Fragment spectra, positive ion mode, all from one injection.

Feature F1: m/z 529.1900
	[70.0654, 14]
	[127.0371, 16] C4H8NaO3+
	[205.0471, 83] C9H10NaO4+
	[211.0752, 48] C14H11O2+
	[212.0784, 53]
	[213.0809, 31]
	[234.0858, 75] C11H15NaO4+•
	[235.0942, 33] C11H16NaO4+
	[255.0906, 14]
	[312.1310, 18]
	[313.1324, 31]
	[317.0837, 246] C11H18NaO9+
	[397.1476, 42] C17H26NaO9+ loss of C5H8O4
	[529.1888, 1000] precursor
Likely formula C22H34O13 ([M+Na]+, ion C22H34NaO13+). (p = 0.89). It comes off at 102 s.

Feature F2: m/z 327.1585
	[59.0495, 672] C3H7O+
	[89.0597, 816]
	[93.0698, 237] C7H9+
	[99.0440, 517] C5H7O2+
	[107.0854, 294] C8H11+
	[109.0648, 274] C7H9O+
	[123.0804, 289] C8H11O+
	[125.0960, 387] C8H13O+
	[133.0647, 396] C9H9O+ loss of C11H14O3
	[133.0859, 392]
	[137.0596, 1000] C8H9O2+ loss of C12H14O2
	[163.0753, 680] C10H11O2+ loss of C10H12O2
	[163.1116, 267] C11H15O+ loss of C9H8O3
	[291.1953, 278]
Best ion formula, uncertain: C20H23O4+. (p = 0.81). It comes off at 147 s.

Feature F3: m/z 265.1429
	[87.0440, 193] C4H7O2+ loss of C11H14O2
	[93.0699, 251] C7H9+ loss of C8H12O4
	[99.0440, 270] C5H7O2+ loss of C10H14O2
	[109.0648, 183] C7H9O+ loss of C8H12O3
	[137.0961, 182] C9H13O+ loss of C6H8O3
	[145.0649, 498] C10H9O+ loss of C5H12O3
	[149.0963, 172] C10H13O+ loss of C5H8O3
	[173.0598, 1000]
	[190.0623, 290] C11H10O3+•
	[205.0861, 643] C12H13O3+ loss of C3H8O
	[217.0861, 490] C13H13O3+ loss of C2H8O
	[243.0900, 299]
	[247.1326, 336] C15H19O3+ loss of H2O
	[265.1424, 483] precursor
Composition C15H21O4+; not identified further. A better scan would help confirm this. (p = 0.98). It comes off at 161 s.

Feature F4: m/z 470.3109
	[95.0855, 376] C7H11+
	[97.1011, 417] C7H13+
	[99.0439, 597] C5H7O2+
	[107.0855, 543] C8H11+
	[121.1011, 374] C9H13+
	[125.0960, 1000] C8H13O+
	[127.0751, 515] C7H11O2+
	[149.0961, 445] C10H13O+
	[163.1115, 538] C11H15O+
	[167.1067, 433] C10H15O2+
	[181.1220, 404] C11H17O2+
	[191.1064, 408] C12H15O2+
	[227.1274, 837] C12H19O4+
	[295.1899, 508] C17H27O4+ loss of C8H17NO3
Likely formula C25H40O7 ([M+NH4]+, ion C25H44NO7+). (p = 0.83). It comes off at 193 s.

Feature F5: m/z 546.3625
	[55.0547, 208] C4H7+
	[59.0496, 1000] C3H7O+
	[71.0494, 291] C4H7O+
	[81.0701, 245] C6H9+
	[83.0493, 526] C5H7O+
	[85.0648, 242] C5H9O+
	[93.0699, 242] C7H9+
	[95.0491, 206] C6H7O+
	[99.0441, 410] C5H7O2+
	[107.0855, 379] C8H11+
	[109.0648, 269] C7H9O+
	[123.0803, 229] C8H11O+
	[125.0961, 563] C8H13O+
	[143.1066, 297] C8H15O2+
Likely formula C28H48O9 ([M+NH4]+, ion C28H52NO9+). (p = 0.72). It comes off at 209 s.
Structure candidates for C28H48O9 [M+NH4]+, most likely first: CC(=CC(=O)OCCCCCCCCCCC(=O)O)CC1OCC(CC2OC2C(C)C(C)O)C(O)C1O, p=0.38 | not listed, p=0.62

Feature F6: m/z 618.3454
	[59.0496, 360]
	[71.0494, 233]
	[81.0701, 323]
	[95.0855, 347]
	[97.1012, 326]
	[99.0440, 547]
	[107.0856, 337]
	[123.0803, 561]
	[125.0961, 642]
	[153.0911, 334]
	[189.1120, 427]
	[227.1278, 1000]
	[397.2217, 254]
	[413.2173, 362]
Fragments with one fitting formula: 125.0961 C8H13O+, 123.0803 C8H11O+, 107.0856 C8H11+, 99.0440 C5H7O2+, 97.1012 C7H13+, 95.0855 C7H11+, 81.0701 C6H9+, 71.0494 C4H7O+, 59.0496 C3H7O+. Formula candidates: C30H52NO12+ (score 0.17, explains 100%). It comes off at 226 s.

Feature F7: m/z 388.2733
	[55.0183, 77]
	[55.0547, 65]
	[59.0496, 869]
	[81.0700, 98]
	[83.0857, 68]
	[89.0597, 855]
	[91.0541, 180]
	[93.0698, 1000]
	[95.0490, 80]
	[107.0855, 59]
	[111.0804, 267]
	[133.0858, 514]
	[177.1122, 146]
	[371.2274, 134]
Fragments with one fitting formula: 133.0858 C6H13O3+, 111.0804 C7H11O+, 107.0855 C8H11+, 95.0490 C6H7O+, 93.0698 C7H9+, 91.0541 C7H7+, 89.0597 C4H9O2+, 83.0857 C6H11+, 81.0700 C6H9+, 59.0496 C3H7O+, 55.0547 C4H7+, 55.0183 C3H3O+. It comes off at 238 s.

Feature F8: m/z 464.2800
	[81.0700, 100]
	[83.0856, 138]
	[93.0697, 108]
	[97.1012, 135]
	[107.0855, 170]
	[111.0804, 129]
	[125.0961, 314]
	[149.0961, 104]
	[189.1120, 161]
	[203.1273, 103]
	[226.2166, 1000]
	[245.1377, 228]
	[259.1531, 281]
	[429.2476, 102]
Fragments with one fitting formula: 149.0961 C10H13O+, 125.0961 C8H13O+, 111.0804 C7H11O+, 107.0855 C8H11+, 97.1012 C7H13+, 93.0697 C7H9+, 83.0856 C6H11+, 81.0700 C6H9+. It comes off at 239 s.

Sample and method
Source given for the study: environmental samples
MS platform: Q Exactive
Preparation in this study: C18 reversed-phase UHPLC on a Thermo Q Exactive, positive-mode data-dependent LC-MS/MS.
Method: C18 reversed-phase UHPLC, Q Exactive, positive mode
Title: EMP 500 Metabolomics
Tags: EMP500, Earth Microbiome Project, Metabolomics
